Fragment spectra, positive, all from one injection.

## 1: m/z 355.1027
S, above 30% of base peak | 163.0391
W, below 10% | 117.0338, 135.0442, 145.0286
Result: [M+H]+ of C16H18O9, probably Chlorogenic Acid, O=C(C=Cc1ccc(O)c(O)c1)OC1CC(O)(C(=O)O)CC(O)C1O. Likely class: Cinnamic acids and derivatives. Confidence 0.87.
Ranked candidates for C16H18O9 [M+H]+: Chlorogenic Acid, O=C(C=Cc1ccc(O)c(O)c1)OC1CC(O)(C(=O)O)CC(O)C1O, p=0.87 | Cryptochlorogenic acid, O=C(C=Cc1ccc(O)c(O)c1)OC1C(O)CC(O)(C(=O)O)CC1O, p=0.04 | not listed, p=0.09
Assigned peaks: 135.0442 C8H7O2+ from *C=Cc1ccc(O)c(O)c1 | 145.0286 C9H5O2+ | 163.0391 C9H7O3+ caffeoyl acylium

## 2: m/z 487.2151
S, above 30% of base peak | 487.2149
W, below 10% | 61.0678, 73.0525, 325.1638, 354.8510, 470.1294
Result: The ion is C21H36NaO11+. Another ion of the same compound would help confirm this.

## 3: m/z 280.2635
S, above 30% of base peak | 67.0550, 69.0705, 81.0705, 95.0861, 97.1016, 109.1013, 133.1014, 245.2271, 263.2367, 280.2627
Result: A weak lead: FA 18:2 amide, C18H33NO, [M+H]+. Confidence 0.65.
Assigned peaks: 67.0550 C5H7+ | 69.0705 C5H9+ | 81.0705 C6H9+ | 95.0861 C7H11+ | 97.1016 C7H13+ | 109.1013 C8H13+ | 133.1014 C10H13+ | 245.2271 C18H29+ (H2O + NH3 lost) | 263.2367 C18H31O+ (NH3 lost) | 280.2627 precursor

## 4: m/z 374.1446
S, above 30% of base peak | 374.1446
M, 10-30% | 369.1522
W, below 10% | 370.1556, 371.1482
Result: The ion is C16H24NO9+. This scan alone may not settle the call.

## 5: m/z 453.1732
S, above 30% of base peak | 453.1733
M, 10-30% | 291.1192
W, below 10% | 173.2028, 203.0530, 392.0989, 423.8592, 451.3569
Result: The ion is C20H30NaO10+. This scan alone may not settle the call.

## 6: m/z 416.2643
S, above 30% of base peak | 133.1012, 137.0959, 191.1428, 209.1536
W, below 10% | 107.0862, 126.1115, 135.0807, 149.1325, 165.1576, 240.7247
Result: C21H38NO7+; most likely C21H34O7 as [M+NH4]+. No structure assigned. Confidence 0.73.
Assigned peaks: 107.0862 C8H11+ | 133.1012 C10H13+ | 135.0807 C9H11O+ | 137.0959 C9H13O+ | 149.1325 C11H17+ | 191.1428 C13H19O+ | 209.1536 C13H21O2+

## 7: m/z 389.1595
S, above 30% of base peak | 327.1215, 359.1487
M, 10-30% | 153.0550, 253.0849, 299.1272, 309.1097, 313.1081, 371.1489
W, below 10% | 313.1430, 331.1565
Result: The ion is C21H25O7+.

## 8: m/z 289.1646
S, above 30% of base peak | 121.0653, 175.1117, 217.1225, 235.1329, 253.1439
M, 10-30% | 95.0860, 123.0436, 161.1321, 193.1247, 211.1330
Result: C14H25O6+; most likely C14H24O6 as [M+H]+. No structure assigned. Confidence 0.73.
Assigned peaks: 95.0860 C7H11+ | 121.0653 C8H9O+ | 123.0436 C7H7O2+ | 161.1321 C12H17+ | 175.1117 C12H15O+ | 211.1330 C12H19O3+ (C2H6O3 lost) | 217.1225 C14H17O2+ (H8O4 lost) | 235.1329 C14H19O3+ (3 H2O lost) | 253.1439 C14H21O4+ (2 H2O lost)

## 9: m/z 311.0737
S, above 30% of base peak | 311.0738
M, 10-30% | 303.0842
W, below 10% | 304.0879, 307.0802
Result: The ion is C12H16NaO8+. This scan alone may not settle the call.

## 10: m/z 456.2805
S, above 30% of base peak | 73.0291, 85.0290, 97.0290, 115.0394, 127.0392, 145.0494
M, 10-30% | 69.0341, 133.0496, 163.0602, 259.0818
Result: [M+NH4]+ of C20H38O10; a weak lead is CCCCCCCCOC1OC(COC2OC(C)C(O)C(O)C2O)C(O)C(O)C1O or something close to it. Likely class: Fatty Acyls. Confidence 0.52.
Assigned peaks: 69.0341 C4H5O+ | 73.0291 C3H5O2+ | 85.0290 C4H5O2+ | 97.0290 C5H5O2+ | 115.0394 C5H7O3+ | 127.0392 C6H7O3+ | 133.0496 C5H9O4+ | 145.0494 C6H9O4+ | 163.0602 C6H11O5+

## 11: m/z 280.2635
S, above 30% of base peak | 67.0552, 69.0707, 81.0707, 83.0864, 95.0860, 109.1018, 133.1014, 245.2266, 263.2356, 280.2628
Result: The ion is C18H34NO+. Likely class: Fatty Acyls. Confidence 1.00.
Assigned peaks: 67.0552 C5H7+ | 69.0707 C5H9+ | 81.0707 C6H9+ | 83.0864 C6H11+ | 95.0860 C7H11+ | 109.1018 C8H13+ | 133.1014 C10H13+ | 245.2266 C18H29+ (H2O + NH3 lost) | 280.2628 precursor

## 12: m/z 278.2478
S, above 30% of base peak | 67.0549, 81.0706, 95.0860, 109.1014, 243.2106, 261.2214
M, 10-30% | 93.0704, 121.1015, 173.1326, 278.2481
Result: Probably FA 18:3 amide, C18H31NO, as [M+H]+. Confidence 0.71.
Assigned peaks: 67.0549 C5H7+ | 81.0706 C6H9+ | 93.0704 C7H9+ | 95.0860 C7H11+ | 109.1014 C8H13+ | 121.1015 C9H13+ | 243.2106 C18H27+ (H2O + NH3 lost) | 261.2214 C18H29O+ (NH3 lost) | 278.2481 precursor

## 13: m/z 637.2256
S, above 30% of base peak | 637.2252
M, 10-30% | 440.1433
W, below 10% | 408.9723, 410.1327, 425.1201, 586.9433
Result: Best ion formula, uncertain: C32H38NaO12+.

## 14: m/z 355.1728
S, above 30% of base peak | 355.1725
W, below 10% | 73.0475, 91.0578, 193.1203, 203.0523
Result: C16H28NaO7+; most likely C16H28O7 as [M+Na]+. No structure assigned. Confidence 0.79.
Ranked candidates for C16H28O7 [M+Na]+: CC1(C)C2CC(O)C1(C)CC2OC1OC(CO)C(O)C(O)C1O, p=0.11 | CC1(C)C2CC(OC3OC(CO)C(O)C(O)C3O)C1(C)CC2O, p=0.08 | C=CC(C)(OC1OC(CO)C(O)C(O)C1O)C1CCC(C)(C)O1, p=0.07 | C=CC1(C)CCC(C(C)(C)OC2OC(CO)C(O)C(O)C2O)O1, p=0.06 | CC1(C)C2CC(O)C1(C)C(OC1OC(CO)C(O)C(O)C1O)C2, p=0.04 | not listed, p=0.64
Assigned peaks: 193.1203 C10H18NaO2+ | 203.0523 C6H12NaO6+ | 355.1725 precursor

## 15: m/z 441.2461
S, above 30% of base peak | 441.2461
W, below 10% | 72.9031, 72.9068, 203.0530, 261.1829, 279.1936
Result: C21H38NaO8+; most likely C21H38O8 as [M+Na]+. No structure assigned. Confidence 0.88.
Ranked candidates for C21H38O8 [M+Na]+: CC1(O)CCC(C(C)(C)OC2OC(CO)C(O)C(O)C2O)CC2C(CO)CCC21, p=0.19 | C=CC(C)(O)CCC=C(C)CCC(O)C(C)(C)OC1OC(CO)C(O)C(O)C1O, p=0.07 | CC1(O)CCC(O)C2(C)CCC(C(C)(C)OC3OC(CO)C(O)C(O)C3O)CC12, p=0.06 | not listed, p=0.68
Assigned peaks: 203.0530 C6H12NaO6+ | 261.1829 C15H26NaO2+ | 279.1936 C15H28NaO3+ | 441.2461 precursor

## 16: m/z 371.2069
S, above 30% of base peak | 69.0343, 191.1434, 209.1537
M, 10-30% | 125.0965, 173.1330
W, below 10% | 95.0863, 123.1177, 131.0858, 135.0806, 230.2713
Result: C19H31O7+; most likely C19H30O7 as [M+H]+. No structure assigned. Confidence 0.87.
Assigned peaks: 69.0343 C4H5O+ | 95.0863 C7H11+ | 123.1177 C9H15+ | 125.0965 C8H13O+ | 131.0858 C10H11+ | 135.0806 C9H11O+ | 173.1330 C13H17+ | 191.1434 C13H19O+ | 209.1537 C13H21O2+

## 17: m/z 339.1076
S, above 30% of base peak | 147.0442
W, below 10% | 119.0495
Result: [M+H]+ of C16H18O8; best candidate, uncertain: O=C(C=Cc1ccc(O)cc1)OC1CC(O)(C(=O)O)CC(O)C1O. Confidence 0.51.
Ranked candidates for C16H18O8 [M+H]+: O=C(C=Cc1ccc(O)cc1)OC1CC(O)(C(=O)O)CC(O)C1O, p=0.51 | 4-P-Coumaroylquinic acid, O=C(C=Cc1ccc(O)cc1)OC1C(O)CC(O)(C(=O)O)CC1O, p=0.12 | not listed, p=0.37
Assigned peaks: 119.0495 C8H7O+ | 147.0442 C9H7O2+

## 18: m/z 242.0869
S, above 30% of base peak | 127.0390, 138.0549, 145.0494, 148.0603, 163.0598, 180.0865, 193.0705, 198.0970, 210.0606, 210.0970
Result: Best ion formula, uncertain: C7H16NO8+. Confidence 0.52.
Assigned peaks: 127.0390 C6H7O3+ | 145.0494 C6H9O4+ (CH7NO4 lost) | 148.0603 C5H10NO4+ (C2H6O4 lost) | 163.0598 C6H11O5+ (CH5NO3 lost) | 180.0865 C6H14NO5+ (CH2O3 lost) | 198.0970 C6H16NO6+ (CO2 lost) | 210.0606 C6H12NO7+ (CH4O lost)

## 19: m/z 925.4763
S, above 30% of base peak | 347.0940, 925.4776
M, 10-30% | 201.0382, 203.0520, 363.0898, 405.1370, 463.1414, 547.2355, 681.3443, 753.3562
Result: C45H74NaO18+; most likely C45H74O18 as [M+Na]+. No structure assigned.

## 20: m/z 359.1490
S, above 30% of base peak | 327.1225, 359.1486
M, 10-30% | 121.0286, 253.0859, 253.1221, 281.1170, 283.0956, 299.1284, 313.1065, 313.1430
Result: C20H23O6+; most likely C20H22O6 as [M+H]+. No structure assigned.

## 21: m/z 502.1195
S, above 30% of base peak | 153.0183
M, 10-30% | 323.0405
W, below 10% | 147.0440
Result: Best ion formula, uncertain: C20H24NO14+. Confidence 0.81.
Assigned peaks: 153.0183 C7H5O4+ | 323.0405 C14H11O9+

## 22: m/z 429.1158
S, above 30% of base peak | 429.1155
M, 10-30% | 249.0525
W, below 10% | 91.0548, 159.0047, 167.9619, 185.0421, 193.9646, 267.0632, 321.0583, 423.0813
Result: Likely trichocarpin, O=C(OCc1ccccc1)c1cc(O)ccc1OC1OC(CO)C(O)C(O)C1O or a close isomer (C20H22O9, [M+Na]+). Confidence 0.77.
Ranked candidates for C20H22O9 [M+Na]+: O=C(OCc1ccccc1)c1c(O)cccc1OC1OC(CO)C(O)C(O)C1O, p=0.30 | trichocarpin, O=C(OCc1ccccc1)c1cc(O)ccc1OC1OC(CO)C(O)C(O)C1O, p=0.03 | not listed, p=0.67
Assigned peaks: 91.0548 C7H7+ | 159.0047 C7H4NaO3+ | 185.0421 C6H10NaO5+ | 249.0525 C14H10NaO3+ | 267.0632 C14H12NaO4+ | 321.0583 C13H14NaO8+ | 429.1155 precursor

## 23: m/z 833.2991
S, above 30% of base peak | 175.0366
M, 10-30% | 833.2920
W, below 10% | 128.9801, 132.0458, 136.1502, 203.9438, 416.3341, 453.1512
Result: C42H50NaO16+; most likely C42H50O16 as [M+Na]+. No structure assigned. This scan alone may not settle the call. Confidence 0.73.
Ranked candidates for C42H50O16 [M+Na]+: COc1cc(C(O)C(CO)Oc2c(OC)cc(C3OCC4C(c5cc(OC)c(OC(CO)C(O)c6ccc(O)c(OC)c6)c(OC)c5)OCC34)cc2OC)ccc1O, p=0.16 | COc1cc(C(O)C(CO)Oc2ccc(C(O)C(CO)Oc3c(OC)cc(C4OCC5C(c6cc(OC)c(O)c(OC)c6)OCC45)cc3OC)cc2OC)ccc1O, p=0.04 | COc1cc(C(O)C(CO)Oc2c(OC)cc(C(O)C(CO)Oc3c(OC)cc(C4Oc5c(OC)cc(C=CCO)cc5C4CO)cc3OC)cc2OC)ccc1O, p=0.03 | COc1cc(C(O)C(CO)Oc2c(OC)cc(C3OCC4C(c5cc(OC)c(OC(CO)C(O)c6cccc(O)c6OC)c(OC)c5)OCC34)cc2OC)ccc1O, p=0.03 | not listed, p=0.74
Assigned peaks: 175.0366 C8H8NaO3+ | 833.2920 precursor

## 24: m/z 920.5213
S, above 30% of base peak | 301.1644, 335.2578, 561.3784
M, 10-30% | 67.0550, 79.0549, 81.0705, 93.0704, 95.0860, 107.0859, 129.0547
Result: Best ion formula, uncertain: C45H78NO18+. Confidence 0.63.
Assigned peaks: 67.0550 C5H7+ | 79.0549 C6H7+ | 81.0705 C6H9+ | 93.0704 C7H9+ | 95.0860 C7H11+ | 107.0859 C8H11+ | 129.0547 C6H9O3+ | 301.1644 C15H25O6+ | 561.3784 C33H53O7+

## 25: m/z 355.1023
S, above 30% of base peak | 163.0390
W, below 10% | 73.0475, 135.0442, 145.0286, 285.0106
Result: [M+H]+ of C16H18O9, probably Chlorogenic Acid, O=C(C=Cc1ccc(O)c(O)c1)OC1CC(O)(C(=O)O)CC(O)C1O. Likely class: Cinnamic acids and derivatives. Confidence 0.86.
Ranked candidates for C16H18O9 [M+H]+: Chlorogenic Acid, O=C(C=Cc1ccc(O)c(O)c1)OC1CC(O)(C(=O)O)CC(O)C1O, p=0.86 | Cryptochlorogenic acid, O=C(C=Cc1ccc(O)c(O)c1)OC1C(O)CC(O)(C(=O)O)CC1O, p=0.04 | not listed, p=0.10
Assigned peaks: 135.0442 C8H7O2+ from *C=Cc1ccc(O)c(O)c1 | 145.0286 C9H5O2+ | 163.0390 C9H7O3+ caffeoyl acylium

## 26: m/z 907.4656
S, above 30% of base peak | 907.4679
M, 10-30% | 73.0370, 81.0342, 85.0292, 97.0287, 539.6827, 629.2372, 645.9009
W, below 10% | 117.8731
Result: The ion is C45H72NaO17+. Another ion of the same compound would help confirm this.

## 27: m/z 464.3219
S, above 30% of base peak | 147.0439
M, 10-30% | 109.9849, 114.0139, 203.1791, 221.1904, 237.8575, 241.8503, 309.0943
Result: C23H46NO8+; most likely C23H42O8 as [M+NH4]+. No structure assigned. This scan alone may not settle the call. Confidence 0.88.
Assigned peaks: 147.0439 C9H7O2+ | 203.1791 C15H23+ | 221.1904 C15H25O+

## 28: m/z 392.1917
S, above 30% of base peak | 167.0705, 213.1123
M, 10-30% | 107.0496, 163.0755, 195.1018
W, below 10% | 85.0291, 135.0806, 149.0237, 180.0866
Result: [M+NH4]+ of C17H26O9; a weak lead is Dihydrosyringin, COc1cc(CCCO)cc(OC)c1OC1OC(CO)C(O)C(O)C1O or something close to it. Likely class: Organooxygen compounds. Confidence 0.61.
Ranked candidates for C17H26O9 [M+NH4]+: Dihydrosyringin, COc1cc(CCCO)cc(OC)c1OC1OC(CO)C(O)C(O)C1O, p=0.61 | not listed, p=0.39
Assigned peaks: 107.0496 C7H7O+ | 135.0806 C9H11O+ | 163.0755 C10H11O2+ | 167.0705 C9H11O3+ | 195.1018 C11H15O3+ | 213.1123 C11H17O4+

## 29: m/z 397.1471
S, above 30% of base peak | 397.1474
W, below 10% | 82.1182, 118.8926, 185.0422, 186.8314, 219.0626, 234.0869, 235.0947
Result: [M+Na]+ of C17H26O9; a weak lead is Dihydrosyringin, COc1cc(CCCO)cc(OC)c1OC1OC(CO)C(O)C(O)C1O or something close to it. Likely class: Organooxygen compounds. Confidence 0.53.
Ranked candidates for C17H26O9 [M+Na]+: Dihydrosyringin, COc1cc(CCCO)cc(OC)c1OC1OC(CO)C(O)C(O)C1O, p=0.53 | not listed, p=0.47
Assigned peaks: 185.0422 C6H10NaO5+ | 219.0626 C10H12NaO4+ | 234.0869 C11H15NaO4+• | 235.0947 C11H16NaO4+ | 397.1474 precursor

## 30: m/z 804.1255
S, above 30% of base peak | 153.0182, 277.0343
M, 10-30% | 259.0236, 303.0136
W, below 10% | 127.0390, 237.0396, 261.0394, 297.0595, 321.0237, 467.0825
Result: [M+NH4]+ of C34H26O22; a weak lead is O=C(OC1OC2COC(=O)c3cc(O)c(O)c(O)c3-c3c(cc(O)c(O)c3O)C(=O)OC(C2O)C1OC(=O)c1cc(O)c(O)c(O)c1)c1cc(O)c(O)c(O)c1 or something close to it. Likely class: Tannins. Confidence 0.52.
Assigned peaks: 127.0390 C6H7O3+ | 153.0182 C7H5O4+ | 237.0396 C11H9O6+ | 259.0236 C13H7O6+ | 277.0343 C13H9O7+

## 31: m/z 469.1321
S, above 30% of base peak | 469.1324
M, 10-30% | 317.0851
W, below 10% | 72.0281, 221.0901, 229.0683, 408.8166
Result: C19H26NaO12+; most likely C19H26O12 as [M+Na]+. No structure assigned. Confidence 0.76.
Ranked candidates for C19H26O12 [M+Na]+: Cinnacasolide A, COC(=O)c1cccc(OC2OC(COC3OCC(O)(CO)C3O)C(O)C(O)C2O)c1, p=0.11 | Gaultherin, COC(=O)c1ccccc1OC1OC(COC2OCC(O)C(O)C2O)C(O)C(O)C1O, p=0.06 | Bungeiside D, CC(=O)c1ccc(OC2OC(COC3OCC(O)C(O)C3O)C(O)C(O)C2O)cc1O, p=0.03 | not listed, p=0.80
Assigned peaks: 229.0683 C8H14NaO6+ | 317.0851 C11H18NaO9+ | 469.1324 precursor

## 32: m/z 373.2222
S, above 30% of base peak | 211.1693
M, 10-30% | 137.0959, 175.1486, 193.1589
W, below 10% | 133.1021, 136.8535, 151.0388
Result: [M+H]+ of C19H32O7; a weak lead is CC1=C(CCC(C)OC2OC(CO)C(O)C(O)C2O)C(C)(C)CC(=O)C1 or something close to it. Likely class: Fatty Acyls. Confidence 0.53.
Ranked candidates for C19H32O7 [M+H]+: CC1=C(CCC(C)OC2OC(CO)C(O)C(O)C2O)C(C)(C)CC(=O)C1, p=0.53 | not listed, p=0.47
Assigned peaks: 133.1021 C10H13+ | 137.0959 C9H13O+ | 151.0388 C8H7O3+ | 175.1486 C13H19+ | 193.1589 C13H21O+ | 211.1693 C13H23O2+

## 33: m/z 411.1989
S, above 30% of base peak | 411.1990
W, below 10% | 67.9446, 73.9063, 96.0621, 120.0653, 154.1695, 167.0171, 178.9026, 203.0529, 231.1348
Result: Best ion formula, uncertain: C19H32NaO8+.

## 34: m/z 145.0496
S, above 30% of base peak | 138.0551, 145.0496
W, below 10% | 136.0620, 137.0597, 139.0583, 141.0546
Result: The ion is C6H9O4+. This scan alone may not settle the call.
